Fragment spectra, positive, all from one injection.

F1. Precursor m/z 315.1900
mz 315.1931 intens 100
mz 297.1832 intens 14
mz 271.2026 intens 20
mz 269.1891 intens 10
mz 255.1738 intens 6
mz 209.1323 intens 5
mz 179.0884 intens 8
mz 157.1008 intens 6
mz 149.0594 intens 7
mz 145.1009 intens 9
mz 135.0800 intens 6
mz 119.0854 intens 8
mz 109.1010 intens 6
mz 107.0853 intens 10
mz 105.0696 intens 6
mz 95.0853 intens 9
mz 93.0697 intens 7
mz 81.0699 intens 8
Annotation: Fragments with one fitting formula: 157.1008 C12H13+, 135.0800 C9H11O+, 119.0854 C9H11+, 109.1010 C8H13+, 107.0853 C8H11+, 105.0696 C8H9+, 95.0853 C7H11+, 93.0697 C7H9+, 81.0699 C6H9+. RT = 602 s

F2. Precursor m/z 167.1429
mz 167.1426 intens 100 C11H19O+ (precursor)
mz 149.1321 intens 8 C11H17+ (loss of H2O)
mz 139.1114 intens 5 C9H15O+ (loss of C2H4)
mz 125.0958 intens 19 C8H13O+ (loss of C3H6)
mz 123.1164 intens 5 C9H15+ (loss of C2H4O)
mz 121.1008 intens 6
mz 120.9805 intens 2
mz 111.0801 intens 6 C7H11O+ (loss of C4H8)
mz 109.1009 intens 9 C8H13+ (loss of C3H6O)
mz 107.0852 intens 10 C8H11+ (loss of C3H8O)
mz 102.9699 intens 5
mz 97.0645 intens 5 C6H9O+ (loss of C5H10)
mz 95.0852 intens 3 C7H11+ (loss of C4H8O)
mz 93.0696 intens 7 C7H9+ (loss of C4H10O)
mz 85.0646 intens 2 C5H9O+ (loss of C6H10)
mz 84.9595 intens 20
mz 83.0490 intens 2 C5H7O+ (loss of C6H12)
mz 81.0698 intens 5 C6H9+ (loss of C5H10O)
Annotation: The ion is C11H19O+. RT = 603 s

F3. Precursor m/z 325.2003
mz 325.2044 intens 5
mz 293.1738 intens 10 C17H25O4+ (loss of CH4O)
mz 269.1373 intens 24 C14H21O5+ (loss of C4H8)
mz 251.1261 intens 3
mz 237.1114 intens 100 C13H17O4+ (loss of C5H12O)
mz 219.1007 intens 3
mz 209.1166 intens 100 C12H17O3+
mz 191.1061 intens 6 C12H15O2+
mz 181.1216 intens 3
mz 181.0489 intens 6 C9H9O4+
mz 163.1111 intens 2
mz 153.0542 intens 7 C8H9O3+
mz 115.0370 intens 3
mz 111.0421 intens 5
Annotation: Ion C18H29O5+, likely [M+H]+ of C18H28O5; structure open. RT = 604 s

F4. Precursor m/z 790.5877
mz 447.3447 intens 3
mz 291.2160 intens 5 C15H31O5+
mz 233.1742 intens 13 C12H25O4+
mz 184.0726 intens 10
mz 175.1324 intens 36 C9H19O3+
mz 157.1221 intens 4 C9H17O2+
mz 117.0908 intens 100 C6H13O2+
mz 115.0751 intens 26 C6H11O2+
mz 101.0959 intens 6 C6H13O+
mz 99.0802 intens 6 C6H11O+
mz 97.0646 intens 3
Annotation: [M+NH4]+ of C39H80O14, probably CC(O)COC(C)COC(C)COC(C)COC(C)COC(C)COC(C)COC(C)COC(C)COC(C)COC(C)COC(C)COC(C)CO. Likely class: Organooxygen compounds. RT = 605 s.
Candidates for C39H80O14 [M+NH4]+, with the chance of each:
- CC(O)COC(C)COC(C)COC(C)COC(C)COC(C)COC(C)COC(C)COC(C)COC(C)COC(C)COC(C)COC(C)CO, p=0.76
- not listed, p=0.24

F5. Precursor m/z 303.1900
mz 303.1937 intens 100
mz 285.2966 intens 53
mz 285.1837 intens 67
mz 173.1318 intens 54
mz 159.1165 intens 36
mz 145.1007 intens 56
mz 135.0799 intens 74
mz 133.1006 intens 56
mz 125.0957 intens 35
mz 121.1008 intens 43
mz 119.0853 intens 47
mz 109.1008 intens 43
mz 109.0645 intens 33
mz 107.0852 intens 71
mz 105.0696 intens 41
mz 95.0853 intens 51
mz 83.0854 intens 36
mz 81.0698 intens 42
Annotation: Fragments with one fitting formula: 173.1318 C13H17+, 159.1165 C12H15+, 125.0957 C8H13O+, 119.0853 C9H11+, 109.1008 C8H13+, 109.0645 C7H9O+, 107.0852 C8H11+, 105.0696 C8H9+, 95.0853 C7H11+, 83.0854 C6H11+, 81.0698 C6H9+. RT = 608 s

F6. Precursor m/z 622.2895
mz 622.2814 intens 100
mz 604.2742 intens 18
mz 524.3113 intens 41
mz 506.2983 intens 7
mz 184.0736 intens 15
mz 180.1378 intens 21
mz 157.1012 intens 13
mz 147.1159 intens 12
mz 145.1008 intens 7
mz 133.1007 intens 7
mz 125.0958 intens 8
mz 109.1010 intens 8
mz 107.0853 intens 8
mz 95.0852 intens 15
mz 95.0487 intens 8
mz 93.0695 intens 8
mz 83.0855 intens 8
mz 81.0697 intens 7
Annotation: Losses from the precursor: H3PO4 to 524.3113. Fragments with one fitting formula: 157.1012 C12H13+, 147.1159 C11H15+, 125.0958 C8H13O+, 109.1010 C8H13+, 107.0853 C8H11+, 95.0852 C7H11+, 95.0487 C6H7O+, 93.0695 C7H9+, 83.0855 C6H11+, 81.0697 C6H9+. RT = 610 s

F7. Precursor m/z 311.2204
mz 261.1263 intens 27
mz 243.1160 intens 35
mz 233.1319 intens 4
mz 159.0800 intens 100 C11H11O+
mz 141.1269 intens 20 C9H17O+
mz 131.0852 intens 20 C10H11+
mz 125.0958 intens 9 C8H13O+
mz 123.1163 intens 7 C9H15+
mz 121.1009 intens 4
mz 121.0643 intens 7 C8H9O+
mz 109.1010 intens 4 C8H13+
mz 107.0854 intens 4
mz 105.0696 intens 4
mz 97.1010 intens 5 C7H13+
mz 95.0852 intens 7 C7H11+
mz 91.0539 intens 8 C7H7+
mz 83.0854 intens 6 C6H11+
mz 81.0698 intens 6 C6H9+
Annotation: Ion formula probably C18H31O4+. RT = 611 s

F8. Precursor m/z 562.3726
mz 562.3752 intens 84 C32H52NO7+ (precursor)
mz 159.1168 intens 4
mz 149.0960 intens 4
mz 135.1170 intens 4
mz 133.1011 intens 4
mz 132.1015 intens 19 C6H14NO2+
mz 123.0802 intens 2
mz 121.1009 intens 3
mz 119.0854 intens 5 C9H11+
mz 109.1012 intens 5 C8H13+
mz 109.0649 intens 5 C7H9O+
mz 107.0854 intens 5 C8H11+
mz 105.0698 intens 4 C8H9+
mz 104.1067 intens 100 C5H14NO+
mz 95.0854 intens 8 C7H11+
mz 93.0699 intens 4
mz 86.0964 intens 5 C5H12N+
mz 81.0700 intens 6 C6H9+
Annotation: [M+H]+ of C32H51NO7; a weak lead is LDGCC 22:6, CCC=CCC=CCC=CCC=CCC=CCC=CCCC(=O)OCC(O)COC(OCC[N+](C)(C)C)C(=O)[O-] or something close to it. RT = 612 s.
Candidates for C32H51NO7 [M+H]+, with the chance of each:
- LDGCC 22:6, CCC=CCC=CCC=CCC=CCC=CCC=CCCC(=O)OCC(O)COC(OCC[N+](C)(C)C)C(=O)[O-], p=0.64
- CCC=CCC=CCC=CCC=CCC=CCC=CCCC(=O)OC(CO)COC(OCC[N+](C)(C)C)C(=O)[O-] (in silico), p=0.03
- not listed, p=0.33

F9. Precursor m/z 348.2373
mz 331.2274 intens 10
mz 331.1887 intens 13
mz 313.1779 intens 13
mz 299.1640 intens 7
mz 271.1910 intens 9
mz 267.1934 intens 13
mz 211.1685 intens 14 C13H23O2+
mz 151.1477 intens 66 C11H19+
mz 141.0908 intens 7 C8H13O2+
mz 127.0749 intens 10 C7H11O2+
mz 119.0852 intens 7 C9H11+
mz 113.0593 intens 26 C6H9O2+
mz 109.1008 intens 37 C8H13+
mz 107.0851 intens 8 C8H11+
mz 95.0852 intens 100 C7H11+
mz 95.0489 intens 8 C6H7O+
mz 85.0645 intens 8 C5H9O+
mz 81.0698 intens 34 C6H9+
Annotation: Ion formula probably C17H34NO6+. RT = 613 s

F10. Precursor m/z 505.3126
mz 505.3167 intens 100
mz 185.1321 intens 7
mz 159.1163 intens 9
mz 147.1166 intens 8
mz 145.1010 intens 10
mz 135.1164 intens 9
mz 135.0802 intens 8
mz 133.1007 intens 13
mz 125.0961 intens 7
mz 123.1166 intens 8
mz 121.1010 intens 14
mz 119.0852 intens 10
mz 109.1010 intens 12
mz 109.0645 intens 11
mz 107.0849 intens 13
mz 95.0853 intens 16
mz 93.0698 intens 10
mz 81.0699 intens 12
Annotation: Fragments with one fitting formula: 159.1163 C12H15+, 147.1166 C11H15+, 135.1164 C10H15+, 135.0802 C9H11O+, 125.0961 C8H13O+, 123.1166 C9H15+, 119.0852 C9H11+, 109.1010 C8H13+, 109.0645 C7H9O+, 107.0849 C8H11+, 95.0853 C7H11+, 93.0698 C7H9+, 81.0699 C6H9+. Formula candidates: C27H46NaO7+, score 0.48. RT = 614 s

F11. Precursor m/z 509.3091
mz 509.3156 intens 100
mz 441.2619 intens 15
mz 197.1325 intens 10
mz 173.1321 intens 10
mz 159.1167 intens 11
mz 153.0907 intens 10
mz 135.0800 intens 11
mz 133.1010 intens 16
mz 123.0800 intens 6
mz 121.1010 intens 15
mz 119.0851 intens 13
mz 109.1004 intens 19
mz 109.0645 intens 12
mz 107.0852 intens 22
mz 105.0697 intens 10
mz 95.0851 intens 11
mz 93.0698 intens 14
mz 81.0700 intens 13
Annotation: Formula candidates: C28H45O8+, score 0.83. If C28H45O8+: fragment formulas: 441.2619 C27H37O5+, 197.1325 C15H17+, 173.1321 C13H17+, 159.1167 C12H15+, 153.0907 C9H13O2+, 135.0800 C9H11O+, 123.0800 C8H11O+, 119.0851 C9H11+, 109.1004 C8H13+, 109.0645 C7H9O+, 107.0852 C8H11+, 105.0697 C8H9+, 95.0851 C7H11+, 93.0698 C7H9+, 81.0700 C6H9+. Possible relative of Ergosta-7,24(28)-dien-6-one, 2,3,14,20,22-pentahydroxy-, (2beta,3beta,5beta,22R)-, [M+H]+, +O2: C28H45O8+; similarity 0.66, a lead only. RT = 620 s

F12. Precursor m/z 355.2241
mz 355.2253 intens 100 C16H36O6P+ (precursor)
mz 337.2163 intens 25
mz 323.1629 intens 55
mz 199.0730 intens 30 C6H16O5P+
mz 159.1160 intens 19 C12H15+
mz 147.1165 intens 21 C11H15+
mz 145.1003 intens 24
mz 133.1010 intens 23
mz 121.1008 intens 37
mz 119.0850 intens 30 C9H11+
mz 109.1009 intens 50 C8H13+
mz 109.0645 intens 24 C7H9O+
mz 107.0851 intens 35 C8H11+
mz 105.0694 intens 26 C8H9+
mz 95.0853 intens 48 C7H11+
mz 85.0647 intens 21 C5H9O+
mz 83.0854 intens 21 C6H11+
mz 81.0697 intens 37 C6H9+
Annotation: Ion C16H36O6P+, likely [M+H]+ of C16H35O6P; structure open. A better scan would help confirm this. RT = 622 s.
Candidates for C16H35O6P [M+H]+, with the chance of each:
- CCCCOCCOP(=O)(OCCCC)OCCOCCCC (in silico), p=0.17
- not listed, p=0.83

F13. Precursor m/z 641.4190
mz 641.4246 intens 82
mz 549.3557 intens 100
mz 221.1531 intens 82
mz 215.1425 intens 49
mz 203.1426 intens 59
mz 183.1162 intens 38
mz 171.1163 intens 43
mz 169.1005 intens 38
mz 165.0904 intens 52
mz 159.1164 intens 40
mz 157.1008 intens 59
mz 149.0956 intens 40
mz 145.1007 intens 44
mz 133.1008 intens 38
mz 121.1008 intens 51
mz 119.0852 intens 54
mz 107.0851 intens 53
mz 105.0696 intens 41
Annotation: Formula candidates: C42H57O5+, score 0.75. Top candidate: [M+H]+ of C42H56O5. If C42H57O5+: assigned ions: 549.3557 C35H49O5+, 221.1531 C14H21O2+, 215.1425 C15H19O+, 203.1426 C14H19O+, 183.1162 C14H15+, 171.1163 C13H15+, 169.1005 C13H13+, 165.0904 C10H13O2+, 159.1164 C12H15+, 157.1008 C12H13+, 149.0956 C10H13O+, 119.0852 C9H11+, 107.0851 C8H11+, 105.0696 C8H9+. RT = 623 s

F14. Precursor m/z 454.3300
mz 357.1449 intens 100
mz 171.1162 intens 28 C13H15+
mz 149.0231 intens 29 C8H5O3+
mz 147.1163 intens 40 C11H15+
mz 147.0799 intens 29 C10H11O+
mz 145.1006 intens 34
mz 135.1164 intens 28 C10H15+
mz 133.1007 intens 36
mz 121.1009 intens 30
mz 119.0855 intens 38 C9H11+
mz 109.1010 intens 51 C8H13+
mz 107.0848 intens 39 C8H11+
mz 105.0695 intens 37 C8H9+
mz 95.0852 intens 52 C7H11+
mz 93.0696 intens 31 C7H9+
mz 89.0594 intens 30
mz 83.0491 intens 39 C5H7O+
mz 81.0699 intens 46 C6H9+
Annotation: Ion formula probably C29H44NO3+. RT = 625 s

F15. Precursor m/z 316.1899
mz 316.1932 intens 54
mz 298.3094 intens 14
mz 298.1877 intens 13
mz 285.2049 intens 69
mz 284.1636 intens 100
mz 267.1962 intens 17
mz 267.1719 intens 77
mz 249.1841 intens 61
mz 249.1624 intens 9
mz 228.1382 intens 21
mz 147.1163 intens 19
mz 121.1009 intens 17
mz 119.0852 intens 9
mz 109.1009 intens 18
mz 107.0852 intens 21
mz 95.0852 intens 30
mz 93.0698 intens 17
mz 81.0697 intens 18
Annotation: Losses from the precursor: CH4O to 284.1636. Fragments with one fitting formula: 147.1163 C11H15+, 119.0852 C9H11+, 109.1009 C8H13+, 107.0852 C8H11+, 95.0852 C7H11+, 93.0698 C7H9+, 81.0697 C6H9+. RT = 627 s

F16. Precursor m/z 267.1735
mz 267.1729 intens 100 C19H23O+ (precursor)
mz 235.1685 intens 15
mz 197.0955 intens 19 C14H13O+ (loss of C5H10)
mz 175.1476 intens 20 C13H19+ (loss of C6H4O)
mz 159.1166 intens 9 C12H15+
mz 147.1161 intens 10 C11H15+
mz 147.0806 intens 10 C10H11O+
mz 133.1006 intens 13
mz 121.1009 intens 11
mz 119.0851 intens 16 C9H11+
mz 109.1009 intens 22 C8H13+
mz 107.0851 intens 13 C8H11+
mz 105.0696 intens 13 C8H9+
mz 98.9839 intens 28
mz 95.0852 intens 25 C7H11+
mz 93.0696 intens 12 C7H9+
mz 83.0853 intens 12 C6H11+
mz 81.0697 intens 18 C6H9+
Annotation: Ion formula probably C19H23O+. A better scan would help confirm this. RT = 628 s

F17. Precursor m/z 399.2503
mz 399.2512 intens 58 C18H40O7P+ (precursor)
mz 299.1604 intens 44 C12H28O6P+
mz 199.0723 intens 100 C6H16O5P+
mz 145.1010 intens 11
mz 143.0101 intens 17 C2H8O5P+
mz 142.9383 intens 11
mz 133.1011 intens 11
mz 121.1009 intens 11
mz 119.0853 intens 12 C9H11+
mz 109.1010 intens 17 C8H13+
mz 109.0643 intens 11 C7H9O+
mz 107.0850 intens 11 C8H11+
mz 101.0959 intens 35 C6H13O+
mz 98.9838 intens 18 H4O4P+
mz 95.0853 intens 15 C7H11+
mz 93.0699 intens 11 C7H9+
mz 83.0854 intens 29 C6H11+
mz 81.0700 intens 13 C6H9+
Annotation: [M+H]+ of C18H39O7P, probably Tri(butoxyethyl)phosphate, CCCCOCCOP(=O)(OCCOCCCC)OCCOCCCC. Likely class: Organic phosphoric acids and derivatives. A better scan would help confirm this. RT = 630 s.
Candidates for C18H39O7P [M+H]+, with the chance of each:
- Tri(butoxyethyl)phosphate, CCCCOCCOP(=O)(OCCOCCCC)OCCOCCCC, p=0.73
- tris(6-hydroxyhexyl) phosphate, O=P(OCCCCCCO)(OCCCCCCO)OCCCCCCO, p=0.05
- not listed, p=0.22

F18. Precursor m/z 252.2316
mz 252.2314 intens 100 C16H30NO+ (precursor)
mz 234.1920 intens 8
mz 192.1823 intens 7
mz 176.1506 intens 6
mz 160.2016 intens 6
mz 150.1351 intens 9
mz 127.1115 intens 30 C8H15O+
mz 126.1272 intens 6 C8H16N+
mz 109.1006 intens 9 C8H13+
mz 95.0852 intens 22 C7H11+
mz 85.0647 intens 37 C5H9O+
mz 81.0700 intens 8 C6H9+
Annotation: Ion formula probably C16H30NO+. RT = 630 s

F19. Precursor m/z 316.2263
mz 316.2289 intens 25 C20H30NO2+ (precursor)
mz 299.1987 intens 59 C20H27O2+ (loss of NH3)
mz 284.1665 intens 12
mz 275.1589 intens 17
mz 253.1942 intens 100 C19H25+ (loss of CH5NO2)
mz 242.1904 intens 11 C17H24N+ (loss of C3H6O2)
mz 211.1472 intens 67 C16H19+
mz 197.1317 intens 13 C15H17+
mz 195.1738 intens 80 C13H23O+
mz 187.0966 intens 20
mz 155.0852 intens 19 C12H11+
mz 151.0753 intens 10 C9H11O2+
mz 123.0801 intens 12 C8H11O+
mz 121.1007 intens 13
mz 109.1008 intens 10 C8H13+
mz 107.0852 intens 14 C8H11+
mz 95.0853 intens 19 C7H11+
mz 81.0698 intens 18 C6H9+
Annotation: Ion C20H30NO2+, likely [M+NH4]+ of C20H26O2; structure open. RT = 631 s.
Candidates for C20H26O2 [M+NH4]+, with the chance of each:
- CC(C)c1ccc2c(c1)CC1OC(=O)C3(C)CCCC2(C)C13, p=0.15
- CC(C)c1ccc2c(c1)C1CC3C(C)(C)CCCC23C(=O)O1 (in silico), p=0.03
- not listed, p=0.82

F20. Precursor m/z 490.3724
mz 490.3726 intens 97 C26H52NO7+ (precursor)
mz 132.1015 intens 20 C6H14NO2+
mz 109.1007 intens 3
mz 107.0851 intens 3
mz 104.1067 intens 100 C5H14NO+
mz 95.0852 intens 3
mz 86.0963 intens 3
Annotation: [M+H]+ of C26H51NO7; a weak lead is LDGCC 16:0, CCCCCCCCCCCCCCCC(=O)OCC(O)COC(OCC[N+](C)(C)C)C(=O)[O-] or something close to it. RT = 633 s.
Candidates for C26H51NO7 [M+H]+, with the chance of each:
- LDGCC 16:0, CCCCCCCCCCCCCCCC(=O)OCC(O)COC(OCC[N+](C)(C)C)C(=O)[O-], p=0.70
- not listed, p=0.30

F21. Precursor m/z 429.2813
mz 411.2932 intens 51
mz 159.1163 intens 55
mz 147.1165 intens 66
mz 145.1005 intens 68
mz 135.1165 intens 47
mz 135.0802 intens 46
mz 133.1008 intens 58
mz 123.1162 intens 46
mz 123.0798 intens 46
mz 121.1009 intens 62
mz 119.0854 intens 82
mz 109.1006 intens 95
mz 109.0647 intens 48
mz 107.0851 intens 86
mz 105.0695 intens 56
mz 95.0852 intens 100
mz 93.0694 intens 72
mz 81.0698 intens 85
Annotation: Fragments with one fitting formula: 159.1163 C12H15+, 147.1165 C11H15+, 135.1165 C10H15+, 135.0802 C9H11O+, 123.1162 C9H15+, 123.0798 C8H11O+, 119.0854 C9H11+, 109.1006 C8H13+, 109.0647 C7H9O+, 107.0851 C8H11+, 105.0695 C8H9+, 95.0852 C7H11+, 93.0694 C7H9+, 81.0698 C6H9+. RT = 636 s

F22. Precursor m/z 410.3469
mz 393.3199 intens 27 C21H45O6+ (loss of NH3)
mz 243.2310 intens 5
mz 239.1482 intens 25 C10H23O6+
mz 195.1221 intens 4
mz 177.1116 intens 11
mz 151.0961 intens 4 C6H15O4+
mz 133.0855 intens 55
mz 99.1165 intens 2
mz 97.1009 intens 4
mz 89.0595 intens 100
mz 85.1010 intens 20 C6H13+
mz 83.0855 intens 2
Annotation: [M+NH4]+ of C21H44O6; a weak lead is 2-[2-[2-[2-(2-undecoxyethoxy)ethoxy]ethoxy]ethoxy]ethanol, CCCCCCCCCCCOCCOCCOCCOCCOCCO or something close to it. Likely class: Organooxygen compounds. RT = 636 s.
Candidates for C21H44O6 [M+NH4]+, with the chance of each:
- 2-[2-[2-[2-(2-undecoxyethoxy)ethoxy]ethoxy]ethoxy]ethanol, CCCCCCCCCCCOCCOCCOCCOCCOCCO, p=0.66
- CC(C)CCCCCCCCOCCOCCOCCOCCOCCO, p=0.05
- not listed, p=0.29

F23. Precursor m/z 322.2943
mz 305.2676 intens 8 C17H37O4+ (loss of NH3)
mz 165.1118 intens 2
mz 151.0961 intens 99 C6H15O4+
mz 133.0856 intens 19
mz 107.0700 intens 10 C4H11O3+
mz 89.0595 intens 100
mz 85.1011 intens 18 C6H13+
Annotation: [M+NH4]+ of C17H36O4; a weak lead is 2-[2-(2-undecoxyethoxy)ethoxy]ethanol, CCCCCCCCCCCOCCOCCOCCO or something close to it. Likely class: Organooxygen compounds. RT = 637 s.
Candidates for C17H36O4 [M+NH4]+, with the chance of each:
- 2-[2-(2-undecoxyethoxy)ethoxy]ethanol, CCCCCCCCCCCOCCOCCOCCO, p=0.69
- 2-[2-[2-(9-methyldecoxy)ethoxy]ethoxy]ethanol, CC(C)CCCCCCCCOCCOCCOCCO, p=0.07
- not listed, p=0.24

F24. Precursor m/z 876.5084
mz 823.4589 intens 52 C47H67O12+ (loss of 2 H2O + NH3)
mz 805.4494 intens 45 C47H65O11+ (loss of H9NO3)
mz 257.1523 intens 31 C17H21O2+
mz 213.1111 intens 97 C11H17O4+
mz 195.1009 intens 100 C11H15O3+
mz 191.1061 intens 34 C12H15O2+
mz 179.1061 intens 38 C11H15O2+
mz 177.0903 intens 73 C11H13O2+
mz 167.1062 intens 37 C10H15O2+
mz 161.0957 intens 60 C11H13O+
mz 149.0956 intens 53 C10H13O+
mz 145.1008 intens 34
mz 139.0748 intens 40 C8H11O2+
mz 133.1008 intens 31
mz 121.0645 intens 38 C8H9O+
mz 107.0852 intens 31 C8H11+
mz 95.0852 intens 31 C7H11+
mz 85.0646 intens 51 C5H9O+
Annotation: [M+NH4]+ of C47H70O14; a weak lead is CC1=CC(C)CC2(C)CCC(O2)C23CCC(C)(CC(O2)C2OC(C)(CC2=O)C2OC4(CCCC(O4)C(C)C(=O)OC4CC(C5(O)OCCC(C)C5O)OC4C=C1)CCC2O)O3 or something close to it. RT = 637 s

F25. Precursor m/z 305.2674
mz 151.0960 intens 31 C6H15O4+
mz 133.0855 intens 20
mz 130.0858 intens 2
mz 107.0699 intens 6 C4H11O3+
mz 97.1009 intens 2
mz 89.0595 intens 100
mz 85.1010 intens 21 C6H13+
Annotation: [M+H]+ of C17H36O4; probably 2-[2-(2-undecoxyethoxy)ethoxy]ethanol, CCCCCCCCCCCOCCOCCOCCO or a near isomer. Likely class: Organooxygen compounds. RT = 638 s.
Candidates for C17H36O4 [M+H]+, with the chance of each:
- 2-[2-(2-undecoxyethoxy)ethoxy]ethanol, CCCCCCCCCCCOCCOCCOCCO, p=0.71
- 2-[2-[2-(8-methyldecoxy)ethoxy]ethoxy]ethanol, CCC(C)CCCCCCCOCCOCCOCCO, p=0.03
- not listed, p=0.26
